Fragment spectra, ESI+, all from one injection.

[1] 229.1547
peak 84.0453 I=11 "C4H6NO+ loss of C7H15NO2"
peak 84.0812 I=6 "C5H10N+ loss of C6H11NO3"
peak 86.0965 I=72 "C5H12N+ loss of C6H9NO3"
peak 110.0721 I=5
peak 116.0713 I=100 "C5H10NO2+ loss of C6H11NO"
peak 117.0742 I=9
Assignment: Tentatively H-Ile-Pro-OH, CCC(C)C(N)C(=O)N1CCCC1C(=O)O or a related isomer (C11H20N2O3, [M+H]+). Class: Carboxylic acids and derivatives. Elutes at 2.3 min.
Ranked candidates for C11H20N2O3 [M+H]+: H-Ile-Pro-OH, CCC(C)C(N)C(=O)N1CCCC1C(=O)O, p=0.18 | Leucylproline, CC(C)CC(N)C(=O)N1CCCC1C(=O)O, p=0.14 | none of these, p=0.68

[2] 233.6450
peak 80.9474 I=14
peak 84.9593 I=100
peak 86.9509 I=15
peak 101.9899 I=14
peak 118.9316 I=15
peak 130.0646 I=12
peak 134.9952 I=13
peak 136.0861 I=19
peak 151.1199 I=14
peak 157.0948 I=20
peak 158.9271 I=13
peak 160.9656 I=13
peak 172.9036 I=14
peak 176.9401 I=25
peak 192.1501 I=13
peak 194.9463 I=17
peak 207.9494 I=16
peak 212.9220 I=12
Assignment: Not annotated. Elutes at 5.7 min.

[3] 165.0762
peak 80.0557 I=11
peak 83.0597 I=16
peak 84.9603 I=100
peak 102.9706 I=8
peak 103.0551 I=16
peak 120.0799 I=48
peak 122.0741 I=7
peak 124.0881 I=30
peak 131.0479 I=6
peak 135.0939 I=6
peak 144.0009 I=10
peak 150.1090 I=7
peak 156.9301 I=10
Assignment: Tentative composition C7H9N4O+. The call may need more than this one scan. Some main peaks are unassigned, so the spectrum may be mixed. Elutes at 5.6 min.

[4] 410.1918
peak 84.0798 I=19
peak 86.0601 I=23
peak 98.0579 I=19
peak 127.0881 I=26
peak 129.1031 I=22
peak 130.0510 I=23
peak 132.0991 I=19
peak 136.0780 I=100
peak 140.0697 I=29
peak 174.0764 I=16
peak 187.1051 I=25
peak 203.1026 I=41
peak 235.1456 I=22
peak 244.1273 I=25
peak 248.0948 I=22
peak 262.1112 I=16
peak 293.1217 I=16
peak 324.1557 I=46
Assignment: Fragments with one fitting formula: 129.1031 C6H13N2O+, 86.0601 C4H8NO+. Elutes at 1.5 min.

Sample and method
Species: Cutibacterium acnes
Instrument: maXis
Sample: method: polar C18 reverse phase, positive ESI, maXis Q-ToF; strain: Propionibacterium acnes HL002PA1; extract: methanol; material: bacterial culture; medium: reinforced clostridial medium with bile salts; time: 72 h anaerobic incubation
Dataset: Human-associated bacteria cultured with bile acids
